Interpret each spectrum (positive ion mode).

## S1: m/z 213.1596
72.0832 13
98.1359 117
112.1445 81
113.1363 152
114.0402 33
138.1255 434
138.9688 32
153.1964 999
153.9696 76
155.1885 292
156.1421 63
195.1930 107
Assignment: The ion is C11H21N2O2+. A better scan would help confirm this. Much of the strong signal is not assigned to this ion. Retention 4940 s.

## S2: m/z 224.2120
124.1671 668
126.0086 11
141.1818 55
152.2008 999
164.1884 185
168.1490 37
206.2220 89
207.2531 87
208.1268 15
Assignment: The ion is C13H26N3+. A better scan would help confirm this. Much of the strong signal is not assigned to this ion. Retention 4942 s.

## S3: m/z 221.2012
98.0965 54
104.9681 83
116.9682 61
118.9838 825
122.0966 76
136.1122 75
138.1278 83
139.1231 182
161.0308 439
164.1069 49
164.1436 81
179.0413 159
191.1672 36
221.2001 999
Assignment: Ion formula probably C14H25N2+. This ion alone may not settle the call. Retention 4945 s.

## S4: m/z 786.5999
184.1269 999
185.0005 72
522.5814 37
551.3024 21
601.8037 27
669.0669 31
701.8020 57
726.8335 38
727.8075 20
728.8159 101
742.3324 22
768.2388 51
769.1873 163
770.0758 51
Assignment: Ion formula probably C44H85NO8P+. Much of the strong signal is not assigned to this ion. Retention 4948 s.

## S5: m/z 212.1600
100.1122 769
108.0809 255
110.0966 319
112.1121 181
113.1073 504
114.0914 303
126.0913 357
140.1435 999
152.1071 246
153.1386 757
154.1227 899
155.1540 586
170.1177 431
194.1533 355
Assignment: No annotation. Retention 4953 s.

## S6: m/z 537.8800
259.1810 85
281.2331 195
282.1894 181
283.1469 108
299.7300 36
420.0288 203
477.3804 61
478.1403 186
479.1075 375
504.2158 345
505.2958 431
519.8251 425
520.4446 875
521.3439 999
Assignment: Reads as inorganic or metal-containing ion. A better scan would help confirm this. Retention 4956 s.

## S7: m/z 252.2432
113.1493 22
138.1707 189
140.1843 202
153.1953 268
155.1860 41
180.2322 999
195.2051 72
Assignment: The ion is C15H30N3+. A better scan would help confirm this. Much of the strong signal is not assigned to this ion. Retention 4961 s.

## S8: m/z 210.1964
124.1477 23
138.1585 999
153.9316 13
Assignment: The ion is C12H24N3+. A better scan would help confirm this. Much of the strong signal is not assigned to this ion. Retention 4969 s.

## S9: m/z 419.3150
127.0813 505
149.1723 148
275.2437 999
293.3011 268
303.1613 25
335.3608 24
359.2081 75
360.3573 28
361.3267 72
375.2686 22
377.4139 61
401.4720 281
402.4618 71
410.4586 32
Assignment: Ion formula probably C26H43O4+. A better scan would help confirm this. Much of the strong signal is not assigned to this ion. Retention 4972 s.

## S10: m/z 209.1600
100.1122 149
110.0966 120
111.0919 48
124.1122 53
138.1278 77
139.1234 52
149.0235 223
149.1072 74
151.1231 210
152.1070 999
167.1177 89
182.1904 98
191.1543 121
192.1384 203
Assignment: No confident match or formula. Retention 4972 s.

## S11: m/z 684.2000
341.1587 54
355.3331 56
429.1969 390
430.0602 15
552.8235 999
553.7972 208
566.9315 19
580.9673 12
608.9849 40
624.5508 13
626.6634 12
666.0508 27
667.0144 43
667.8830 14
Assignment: Reads as siloxane background ion. A better scan would help confirm this. Retention 4982 s.

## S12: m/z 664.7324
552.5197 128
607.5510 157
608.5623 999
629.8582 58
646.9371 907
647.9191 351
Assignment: Reads as inorganic or metal-containing ion. Retention 4984 s.

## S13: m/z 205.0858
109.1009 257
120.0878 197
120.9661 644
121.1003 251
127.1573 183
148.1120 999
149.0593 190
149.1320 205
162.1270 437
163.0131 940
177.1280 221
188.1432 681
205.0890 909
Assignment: Unassigned. Retention 4985 s.

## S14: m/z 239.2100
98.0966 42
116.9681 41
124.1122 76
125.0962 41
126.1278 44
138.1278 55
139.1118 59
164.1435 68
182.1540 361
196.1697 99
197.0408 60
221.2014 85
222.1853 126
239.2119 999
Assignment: Likely formula C14H26N2O ([M+H]+, ion C14H27N2O+). Retention 4985 s.
Assigned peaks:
239.2119 precursor
222.1853 C14H24NO+ (loss of NH3)
221.2014 C14H25N2+ (loss of H2O)
196.1697 C12H22NO+ (loss of C2H5N)
182.1540 C11H20NO+ (loss of C3H7N)
164.1435 C11H18N+ (loss of C3H9NO)
139.1118 C9H15O+ (loss of C5H12N2)
138.1278 C9H16N+ (loss of C5H11NO)
126.1278 C8H16N+ (loss of C6H11NO)
125.0962 C8H13O+ (loss of C6H14N2)
124.1122 C8H14N+ (loss of C6H13NO)
98.0966 C6H12N+ (loss of C8H15NO)

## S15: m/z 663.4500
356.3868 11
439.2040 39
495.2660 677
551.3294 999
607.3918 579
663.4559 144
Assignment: [M+H]+ of C42H63O4P, probably Tris(2,4-di-tert-butylphenyl)phosphate, CC(C)(C)c1ccc(OP(=O)(Oc2ccc(C(C)(C)C)cc2C(C)(C)C)Oc2ccc(C(C)(C)C)cc2C(C)(C)C)c(C(C)(C)C)c1. Class: Organic phosphoric acids and derivatives. Retention 4986 s.
Assigned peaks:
663.4559 precursor
607.3918 C38H56O4P+ (loss of C4H8)
551.3294 C34H48O4P+ (loss of C8H16)
495.2660 C30H40O4P+ (loss of C12H24)
Possible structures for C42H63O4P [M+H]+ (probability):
80% Tris(2,4-di-tert-butylphenyl)phosphate, CC(C)(C)c1ccc(OP(=O)(Oc2ccc(C(C)(C)C)cc2C(C)(C)C)Oc2ccc(C(C)(C)C)cc2C(C)(C)C)c(C(C)(C)C)c1
4% tris(3,5-ditert-butylphenyl) phosphate, CC(C)(C)c1cc(OP(=O)(Oc2cc(C(C)(C)C)cc(C(C)(C)C)c2)Oc2cc(C(C)(C)C)cc(C(C)(C)C)c2)cc(C(C)(C)C)c1
16% other

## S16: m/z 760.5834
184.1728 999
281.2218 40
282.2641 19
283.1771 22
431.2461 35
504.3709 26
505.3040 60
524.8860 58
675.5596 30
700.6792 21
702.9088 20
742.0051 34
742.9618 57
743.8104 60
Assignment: Ion formula probably C42H83NO8P+. Much of the strong signal is not assigned to this ion. Retention 4990 s.

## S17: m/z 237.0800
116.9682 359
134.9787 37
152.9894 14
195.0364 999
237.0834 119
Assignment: Probably not a sample metabolite as such: calcium adduct ion, CaC8H21O3S+. Retention 4996 s.

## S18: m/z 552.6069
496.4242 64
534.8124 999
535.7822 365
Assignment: Ion formula probably C37H78NO+. Retention 4998 s.

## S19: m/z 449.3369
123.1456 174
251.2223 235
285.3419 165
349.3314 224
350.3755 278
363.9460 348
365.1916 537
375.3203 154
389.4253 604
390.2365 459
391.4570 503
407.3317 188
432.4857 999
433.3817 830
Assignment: Ion formula probably C26H45N2O4+. A better scan would help confirm this. Much of the strong signal is not assigned to this ion. Retention 5002 s.

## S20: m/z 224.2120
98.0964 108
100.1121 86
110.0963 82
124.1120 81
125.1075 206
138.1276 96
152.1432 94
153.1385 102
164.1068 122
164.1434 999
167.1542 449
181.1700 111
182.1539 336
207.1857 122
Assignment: Likely formula C13H25N3 ([M+H]+, ion C13H26N3+). Retention 5003 s.
Assigned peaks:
207.1857 C13H23N2+ (loss of NH3)
181.1700 C11H21N2+ (loss of C2H5N)
167.1542 C10H19N2+ (loss of C3H7N)
164.1434 C11H18N+ (loss of C2H8N2)
153.1385 C9H17N2+ (loss of C4H9N)
152.1432 C10H18N+ (loss of C3H8N2)
138.1276 C9H16N+ (loss of C4H10N2)
125.1075 C7H13N2+ (loss of C6H13N)
124.1120 C8H14N+ (loss of C5H12N2)
110.0963 C7H12N+ (loss of C6H14N2)
100.1121 C6H14N+ (loss of C7H12N2)
98.0964 C6H12N+ (loss of C7H14N2)
Possible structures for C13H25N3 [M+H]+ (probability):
11% CC(C)C1N2CC3(C)CN1CC(C)(C2)C3N
89% other

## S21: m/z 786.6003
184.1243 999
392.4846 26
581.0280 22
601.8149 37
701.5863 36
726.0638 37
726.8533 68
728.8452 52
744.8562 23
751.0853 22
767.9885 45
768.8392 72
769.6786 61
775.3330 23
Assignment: Ion formula probably C44H85NO8P+. Class: Glycerophospholipids. Retention 5011 s.

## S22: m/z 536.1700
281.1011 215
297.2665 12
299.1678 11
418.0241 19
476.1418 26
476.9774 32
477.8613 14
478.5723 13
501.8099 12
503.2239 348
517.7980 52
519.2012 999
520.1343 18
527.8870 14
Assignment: Reads as siloxane background ion. A better scan would help confirm this. Retention 5012 s.

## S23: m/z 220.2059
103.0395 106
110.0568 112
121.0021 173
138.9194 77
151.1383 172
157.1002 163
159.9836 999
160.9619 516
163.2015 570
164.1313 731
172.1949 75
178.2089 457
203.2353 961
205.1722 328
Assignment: Ion formula probably C15H26N+. A better scan would help confirm this. Much of the strong signal is not assigned to this ion. Retention 5016 s.

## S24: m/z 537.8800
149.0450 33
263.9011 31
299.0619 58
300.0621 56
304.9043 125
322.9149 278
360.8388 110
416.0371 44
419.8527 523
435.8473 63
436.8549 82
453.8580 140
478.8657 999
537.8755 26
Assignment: Reads as inorganic or metal-containing ion. Retention 5018 s.

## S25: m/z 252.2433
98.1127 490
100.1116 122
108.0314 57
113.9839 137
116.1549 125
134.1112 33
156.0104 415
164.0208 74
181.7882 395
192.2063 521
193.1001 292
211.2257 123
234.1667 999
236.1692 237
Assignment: The ion is C15H30N3+. A better scan would help confirm this. Much of the strong signal is not assigned to this ion. Retention 5024 s.

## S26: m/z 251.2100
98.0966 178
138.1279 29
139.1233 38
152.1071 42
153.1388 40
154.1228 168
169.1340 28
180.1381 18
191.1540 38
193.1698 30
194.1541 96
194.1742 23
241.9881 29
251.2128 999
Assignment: Candidate ion formulas, none certain: C15H27N2O+, score 0.71. Top candidate: [M+H]+ of C15H26N2O. Assuming C15H27N2O+: assigned ions: 194.1541 C12H20NO+, 193.1698 C12H21N2+, 191.1540 C12H19N2+, 180.1381 C11H18NO+, 169.1340 C9H17N2O+, 154.1228 C9H16NO+, 153.1388 C9H17N2+, 152.1071 C9H14NO+, 139.1233 C8H15N2+, 138.1279 C9H16N+, 98.0966 C6H12N+. Retention 5025 s.

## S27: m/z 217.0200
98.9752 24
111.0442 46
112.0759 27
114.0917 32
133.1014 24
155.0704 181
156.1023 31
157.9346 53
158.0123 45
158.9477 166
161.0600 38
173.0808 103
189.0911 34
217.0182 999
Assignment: Unknown. Retention 5027 s.

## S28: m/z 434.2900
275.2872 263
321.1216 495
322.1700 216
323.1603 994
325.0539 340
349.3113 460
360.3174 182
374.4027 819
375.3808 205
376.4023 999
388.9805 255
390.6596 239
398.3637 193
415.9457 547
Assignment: Ion formula probably C25H40NO5+. A better scan would help confirm this. Much of the strong signal is not assigned to this ion. Retention 5029 s.

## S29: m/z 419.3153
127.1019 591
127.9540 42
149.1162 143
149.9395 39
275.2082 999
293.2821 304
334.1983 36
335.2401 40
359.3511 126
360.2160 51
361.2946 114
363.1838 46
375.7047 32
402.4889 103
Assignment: Ion formula probably C26H43O4+. A better scan would help confirm this. Much of the strong signal is not assigned to this ion. Retention 5034 s.

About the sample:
Species: Homo sapiens
Acquired on: LTQ Orbitrap Velos
Preparation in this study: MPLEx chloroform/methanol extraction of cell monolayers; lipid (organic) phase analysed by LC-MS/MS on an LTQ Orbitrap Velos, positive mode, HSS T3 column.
Time: 24 h
Method: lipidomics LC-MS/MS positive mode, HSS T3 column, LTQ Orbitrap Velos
Material: primary human airway epithelial cells
Treatment: mock infection
Data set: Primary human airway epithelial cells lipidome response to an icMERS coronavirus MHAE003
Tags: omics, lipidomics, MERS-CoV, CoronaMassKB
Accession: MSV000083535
